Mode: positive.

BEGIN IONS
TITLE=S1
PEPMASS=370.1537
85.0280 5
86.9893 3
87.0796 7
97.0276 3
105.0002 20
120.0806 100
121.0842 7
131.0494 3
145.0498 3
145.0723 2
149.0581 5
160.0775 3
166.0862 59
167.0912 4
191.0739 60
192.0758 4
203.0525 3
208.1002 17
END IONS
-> C14H28NO8S+; most likely C14H27NO8S as [M+H]+. No structure assigned. A better scan would help confirm this. (p = 0.86). tR 0.5 min.
Annotated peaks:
  m/z 208.1002 C8H18NO3S+
  m/z 191.0739 C8H15O3S+
  m/z 166.0862 C9H12NO2+
  m/z 120.0806 C8H10N+
  m/z 105.0002 C3H5O2S+
  m/z 87.0796 C5H11O+
  m/z 85.0280 C4H5O2+

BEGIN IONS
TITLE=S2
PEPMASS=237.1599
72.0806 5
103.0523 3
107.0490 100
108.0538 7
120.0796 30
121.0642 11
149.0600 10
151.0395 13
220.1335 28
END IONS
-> Tentatively N-(4-aminobutyl)-3-(4-hydroxyphenyl)propanimidic acid, NCCCCNC(=O)CCc1ccc(O)cc1 (C13H20N2O2, [M+H]+). (p = 0.62). tR 0.6 min.
Candidates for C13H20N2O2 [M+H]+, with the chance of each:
  N-(4-aminobutyl)-3-(4-hydroxyphenyl)propanimidic acid, NCCCCNC(=O)CCc1ccc(O)cc1, p=62%
  N-(4-aminobutyl)-3-(2-hydroxyphenyl)propanamide, NCCCCNC(=O)CCc1ccccc1O, p=3%
  not listed, p=35%
Annotated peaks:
  m/z 220.1335 C13H18NO2+ (loss of NH3)
  m/z 149.0600 C9H9O2+ (loss of C4H12N2)
  m/z 121.0642 C8H9O+
  m/z 120.0796 C8H10N+
  m/z 107.0490 C7H7O+
  m/z 72.0806 C4H10N+

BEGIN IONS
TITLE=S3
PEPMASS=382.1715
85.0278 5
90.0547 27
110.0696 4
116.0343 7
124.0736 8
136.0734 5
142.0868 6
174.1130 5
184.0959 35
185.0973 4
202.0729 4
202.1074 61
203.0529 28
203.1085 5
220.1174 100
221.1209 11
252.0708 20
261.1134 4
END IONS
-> [M+H]+ of C15H27NO10; a weak lead is CC(C)(COC1OC(CO)C(O)C(O)C1O)C(O)C(=O)NCCC(=O)O or something close to it. Likely class: Fatty Acyls. (p = 0.56). tR 0.6 min.
Candidates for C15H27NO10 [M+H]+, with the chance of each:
  CC(C)(COC1OC(CO)C(O)C(O)C1O)C(O)C(=O)NCCC(=O)O, p=24%
  not listed, p=76%
Annotated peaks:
  m/z 252.0708 C8H14NO8+
  m/z 220.1174 C9H18NO5+
  m/z 202.1074 C9H16NO4+
  m/z 184.0959 C9H14NO3+
  m/z 174.1130 C8H16NO3+
  m/z 142.0868 C7H12NO2+
  m/z 116.0343 C4H6NO3+
  m/z 90.0547 C3H8NO2+
  m/z 85.0278 C4H5O2+

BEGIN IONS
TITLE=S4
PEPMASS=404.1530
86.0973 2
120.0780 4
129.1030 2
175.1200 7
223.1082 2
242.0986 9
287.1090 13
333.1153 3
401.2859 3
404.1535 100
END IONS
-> C15H27NNaO10+; most likely C15H27NO10 as [M+Na]+. No structure assigned. (p = 0.86). tR 0.7 min.
Candidates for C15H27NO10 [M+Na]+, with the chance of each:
  CC(C)(COC1OC(CO)C(O)C(O)C1O)C(O)C(=O)NCCC(=O)O, p=17%
  not listed, p=83%
Annotated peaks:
  m/z 404.1535 precursor
  m/z 333.1153 C12H22NaO9+ (loss of C3H5NO)
  m/z 287.1090 C11H20NaO7+
  m/z 242.0986 C9H17NNaO5+
  m/z 120.0780 C6H11NNa+

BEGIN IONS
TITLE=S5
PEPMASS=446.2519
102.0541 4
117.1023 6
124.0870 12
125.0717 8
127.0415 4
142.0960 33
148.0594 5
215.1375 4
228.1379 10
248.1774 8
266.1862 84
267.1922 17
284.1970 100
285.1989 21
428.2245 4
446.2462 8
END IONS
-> C20H36N3O8+; most likely C20H35N3O8 as [M+H]+. No structure assigned. (p = 0.80). tR 0.8 min.
Annotated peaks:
  m/z 446.2462 precursor
  m/z 284.1970 C14H26N3O3+
  m/z 266.1862 C14H24N3O2+
  m/z 228.1379 C15H18NO+
  m/z 148.0594 C5H10NO4+
  m/z 125.0717 C6H9N2O+
  m/z 124.0870 C6H10N3+
  m/z 117.1023 C5H13N2O+
  m/z 102.0541 C4H8NO2+

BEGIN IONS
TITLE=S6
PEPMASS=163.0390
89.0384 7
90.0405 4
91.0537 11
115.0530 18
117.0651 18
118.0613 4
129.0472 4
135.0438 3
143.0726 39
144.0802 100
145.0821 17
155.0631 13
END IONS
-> Best ion formula, uncertain: C9H7O3+. Much of the strong signal is not assigned to this ion. tR 1.2 min.

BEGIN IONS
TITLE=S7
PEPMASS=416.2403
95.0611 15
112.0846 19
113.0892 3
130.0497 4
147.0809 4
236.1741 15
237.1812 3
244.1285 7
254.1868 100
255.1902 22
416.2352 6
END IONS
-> C19H34N3O7+; most likely C19H33N3O7 as [M+H]+. No structure assigned. (p = 0.81). tR 1.3 min.
Annotated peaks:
  m/z 416.2352 precursor
  m/z 254.1868 C13H24N3O2+
  m/z 244.1285 C10H18N3O4+
  m/z 236.1741 C13H22N3O+
  m/z 95.0611 C5H7N2+

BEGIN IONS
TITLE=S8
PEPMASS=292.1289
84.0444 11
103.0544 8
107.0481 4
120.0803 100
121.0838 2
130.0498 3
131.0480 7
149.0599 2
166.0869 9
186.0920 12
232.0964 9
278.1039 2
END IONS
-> The ion is C14H18N3O4+. A better scan would help confirm this. (p = 0.91). tR 1.6 min.
Candidates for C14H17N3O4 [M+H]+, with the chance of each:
  NC(CO)C(=O)NC(Cc1c[nH]c2ccccc12)C(=O)O, p=30%
  Trp-Ser, NC(Cc1c[nH]c2ccccc12)C(=O)NC(CO)C(=O)O, p=3%
  not listed, p=67%
Annotated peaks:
  m/z 232.0964 C13H14NO3+ (loss of CH4N2O)
  m/z 186.0920 C12H12NO+
  m/z 166.0869 C9H12NO2+
  m/z 120.0803 C8H10N+
  m/z 103.0544 C8H7+
  m/z 84.0444 C4H6NO+

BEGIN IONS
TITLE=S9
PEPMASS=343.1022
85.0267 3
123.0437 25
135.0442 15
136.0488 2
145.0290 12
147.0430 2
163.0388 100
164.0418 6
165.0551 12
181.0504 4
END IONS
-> [M+H]+ of C15H18O9; probably Caffeic acid hexoside, O=C(C=Cc1ccc(O)c(O)c1)OC1OC(CO)C(O)C(O)C1O or a near isomer. Likely class: Cinnamic acids and derivatives. (p = 0.77). tR 1.8 min.
Candidates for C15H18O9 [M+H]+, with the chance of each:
  Caffeic acid hexoside, O=C(C=Cc1ccc(O)c(O)c1)OC1OC(CO)C(O)C(O)C1O, p=50%
  Caffeic acid 3-glucoside, O=C(O)C=Cc1ccc(O)c(OC2OC(CO)C(O)C(O)C2O)c1, p=4%
  not listed, p=46%
Annotated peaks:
  m/z 165.0551 C9H9O3+
  m/z 163.0388 C9H7O3+
  m/z 145.0290 C9H5O2+
  m/z 135.0442 C8H7O2+
  m/z 123.0437 C7H7O2+

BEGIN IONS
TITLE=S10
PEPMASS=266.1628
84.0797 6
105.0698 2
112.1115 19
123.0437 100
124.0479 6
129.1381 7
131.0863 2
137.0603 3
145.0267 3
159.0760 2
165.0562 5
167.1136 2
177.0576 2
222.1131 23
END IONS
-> Fragments with one fitting formula: 129.1381 C7H17N2+, 112.1115 C7H14N+. tR 1.8 min.

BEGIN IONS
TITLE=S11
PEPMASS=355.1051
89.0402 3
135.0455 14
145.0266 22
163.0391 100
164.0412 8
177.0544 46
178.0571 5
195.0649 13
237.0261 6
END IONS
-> [M+H]+ of C16H18O9; probably Chlorogenic Acid, O=C(C=Cc1ccc(O)c(O)c1)OC1CC(O)(C(=O)O)CC(O)C1O or a near isomer. (p = 0.74). tR 2.0 min.
Candidates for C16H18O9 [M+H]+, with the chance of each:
  Chlorogenic Acid, O=C(C=Cc1ccc(O)c(O)c1)OC1CC(O)(C(=O)O)CC(O)C1O, p=39%
  Cryptochlorogenic acid, O=C(C=Cc1ccc(O)c(O)c1)OC1C(O)CC(O)(C(=O)O)CC1O, p=3%
  1-Caffeoylquinic acid, O=C(C=Cc1ccc(O)c(O)c1)OC1(C(=O)O)CC(O)C(O)C(O)C1, p=3%
  not listed, p=55%
Annotated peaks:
  m/z 195.0649 C10H11O4+
  m/z 177.0544 C10H9O3+
  m/z 163.0391 C9H7O3+

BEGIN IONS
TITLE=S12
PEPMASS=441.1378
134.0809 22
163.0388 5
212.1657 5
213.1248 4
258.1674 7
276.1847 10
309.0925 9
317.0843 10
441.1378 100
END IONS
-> C18H26NaO11+; most likely C18H26O11 as [M+Na]+. No structure assigned. tR 3.0 min.

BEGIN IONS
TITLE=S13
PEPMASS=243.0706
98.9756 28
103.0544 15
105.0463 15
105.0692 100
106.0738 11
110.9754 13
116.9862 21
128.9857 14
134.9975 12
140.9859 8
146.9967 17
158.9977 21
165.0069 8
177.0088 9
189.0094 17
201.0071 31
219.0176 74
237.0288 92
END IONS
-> Fragments with one fitting formula: 103.0544 C8H7+. tR 3.1 min.

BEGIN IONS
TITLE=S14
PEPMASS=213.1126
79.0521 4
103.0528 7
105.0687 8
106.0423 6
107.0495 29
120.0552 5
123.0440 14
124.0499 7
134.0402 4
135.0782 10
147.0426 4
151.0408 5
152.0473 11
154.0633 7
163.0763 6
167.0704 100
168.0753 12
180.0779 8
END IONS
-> Neutral losses: C2H6O to 167.0704. Tentative formulas, best first: C11H17O4+, score 0.65. The first would be C11H16O4 as [M+H]+. Assuming C11H17O4+: peaks explained: 167.0704 C9H11O3+, 123.0440 C7H7O2+, 107.0495 C7H7O+, 105.0687 C8H9+. tR 3.2 min.

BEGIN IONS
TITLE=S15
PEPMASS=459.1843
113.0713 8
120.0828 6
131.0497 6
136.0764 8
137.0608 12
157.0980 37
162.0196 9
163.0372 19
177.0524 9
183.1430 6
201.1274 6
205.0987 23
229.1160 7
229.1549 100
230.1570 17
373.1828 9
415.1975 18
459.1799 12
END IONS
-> C19H32NaO11+; most likely C19H32O11 as [M+Na]+. No structure assigned. A better scan would help confirm this. (p = 0.81). tR 3.5 min.
Annotated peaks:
  m/z 459.1799 precursor
  m/z 373.1828 C16H30NaO8+ (loss of C3H2O3)
  m/z 229.1549 C14H22NaO+
  m/z 201.1274 C14H17O+
  m/z 177.0524 C8H10NaO3+
  m/z 163.0372 C7H8NaO3+
  m/z 131.0497 C9H7O+

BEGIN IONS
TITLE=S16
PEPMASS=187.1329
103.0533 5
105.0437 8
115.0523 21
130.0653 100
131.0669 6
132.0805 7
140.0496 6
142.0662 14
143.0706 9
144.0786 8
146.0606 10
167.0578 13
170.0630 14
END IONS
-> Fragments with one fitting formula: 143.0706 C7H11O3+. tR 3.6 min.

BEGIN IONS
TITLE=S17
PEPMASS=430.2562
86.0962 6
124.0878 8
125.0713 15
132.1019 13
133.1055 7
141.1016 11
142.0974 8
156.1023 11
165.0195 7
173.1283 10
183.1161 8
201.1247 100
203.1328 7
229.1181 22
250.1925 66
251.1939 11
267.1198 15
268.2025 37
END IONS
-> C20H36N3O7+; most likely C20H35N3O7 as [M+H]+. No structure assigned. Likely class: Fatty Acyls. A better scan would help confirm this. (p = 0.90). tR 3.7 min.
Candidates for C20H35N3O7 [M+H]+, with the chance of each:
  CCCCCCCC(=O)NC(COC1OC(CO)C(O)C(O)C1O)Cc1cnc[nH]1 (in silico), p=18%
  not listed, p=82%
Annotated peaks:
  m/z 268.2025 C14H26N3O2+
  m/z 267.1198 C12H17N3O4+•
  m/z 250.1925 C16H26O2+•
  m/z 229.1181 C10H17N2O4+
  m/z 201.1247 C12H15N3+•
  m/z 183.1161 C14H15+
  m/z 173.1283 C8H17N2O2+
  m/z 156.1023 C8H14NO2+
  m/z 142.0974 C6H12N3O+
  m/z 141.1016 C7H13N2O+
  m/z 132.1019 C6H14NO2+
  m/z 125.0713 C6H9N2O+
  m/z 86.0962 C5H12N+

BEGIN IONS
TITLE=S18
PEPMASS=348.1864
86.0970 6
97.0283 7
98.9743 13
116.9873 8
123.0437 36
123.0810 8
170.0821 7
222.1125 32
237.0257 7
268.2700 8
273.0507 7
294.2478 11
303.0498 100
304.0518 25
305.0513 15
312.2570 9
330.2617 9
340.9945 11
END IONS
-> Fragments with one fitting formula: 123.0810 C8H11O+, 97.0283 C5H5O2+, 86.0970 C5H12N+. tR 3.8 min.

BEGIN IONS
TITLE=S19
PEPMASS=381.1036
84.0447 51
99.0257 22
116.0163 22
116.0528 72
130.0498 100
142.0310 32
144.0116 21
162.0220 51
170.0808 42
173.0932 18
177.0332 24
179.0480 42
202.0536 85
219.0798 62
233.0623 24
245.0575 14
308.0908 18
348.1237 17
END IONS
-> Fragments with one fitting formula: 130.0498 C5H8NO3+, 84.0447 C4H6NO+. Often a marker: 84.0447 (glutamate or glutamine fragment); isomers are possible. tR 3.9 min.

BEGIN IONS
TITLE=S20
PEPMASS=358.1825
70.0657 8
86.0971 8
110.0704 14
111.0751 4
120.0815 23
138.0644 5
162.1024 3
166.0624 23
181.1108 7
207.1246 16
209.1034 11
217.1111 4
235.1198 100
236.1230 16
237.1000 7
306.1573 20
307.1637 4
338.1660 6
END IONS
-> Fragments with one fitting formula: 110.0704 C5H8N3+, 86.0971 C5H12N+, 70.0657 C4H8N+. Tentative formulas, best first: C21H25FNO3+, score 0.10. tR 4.0 min.

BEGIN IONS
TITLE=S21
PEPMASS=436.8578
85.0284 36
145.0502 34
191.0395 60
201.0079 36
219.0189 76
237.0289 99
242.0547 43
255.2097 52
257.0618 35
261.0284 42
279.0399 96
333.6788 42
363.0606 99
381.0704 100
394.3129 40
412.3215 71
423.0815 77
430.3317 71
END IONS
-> Fragments with one fitting formula: 85.0284 C4H5O2+. tR 4.0 min.

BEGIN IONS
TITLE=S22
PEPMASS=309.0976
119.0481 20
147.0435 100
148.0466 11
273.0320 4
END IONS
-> [M+H-H2O]+ of C15H18O8; a weak lead is O=C(C=Cc1ccc(O)cc1)OC1C(O)OC(CO)C(O)C1O or something close to it. Likely class: Cinnamic acids and derivatives. (p = 0.51). tR 4.2 min.
Annotated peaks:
  m/z 147.0435 C9H7O2+
  m/z 119.0481 C8H7O+

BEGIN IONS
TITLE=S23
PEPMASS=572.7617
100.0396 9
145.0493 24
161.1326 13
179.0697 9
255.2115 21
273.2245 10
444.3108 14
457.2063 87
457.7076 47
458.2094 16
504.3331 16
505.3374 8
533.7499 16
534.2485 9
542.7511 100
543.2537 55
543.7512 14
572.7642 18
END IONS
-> Neutral losses: CH2O to 542.7511. Fragments with one fitting formula: 161.1326 C12H17+, 100.0396 C4H6NO2+. tR 4.2 min.

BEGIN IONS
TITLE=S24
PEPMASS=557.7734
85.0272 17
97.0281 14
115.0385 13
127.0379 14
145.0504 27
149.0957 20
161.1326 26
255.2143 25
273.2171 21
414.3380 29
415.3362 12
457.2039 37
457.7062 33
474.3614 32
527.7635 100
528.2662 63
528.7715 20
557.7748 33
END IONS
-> Fragments with one fitting formula: 161.1326 C12H17+, 115.0385 C5H7O3+. tR 4.3 min.

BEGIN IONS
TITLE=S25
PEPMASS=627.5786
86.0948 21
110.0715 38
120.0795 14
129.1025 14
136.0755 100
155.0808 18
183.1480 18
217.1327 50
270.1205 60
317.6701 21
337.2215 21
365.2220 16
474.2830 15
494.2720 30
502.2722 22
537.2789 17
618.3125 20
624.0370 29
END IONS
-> Fragments with one fitting formula: 136.0755 C8H10NO+, 129.1025 C6H13N2O+. Often a marker: 136.0755 (tyrosine immonium); isomers are possible. tR 4.3 min.

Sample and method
Source given for the study: food metagenome
Instrument: maXis
Material: food
Extract: ethanol-water
Method: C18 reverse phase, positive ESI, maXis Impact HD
Project: GFOP - Food - Plate1-26;28
Repository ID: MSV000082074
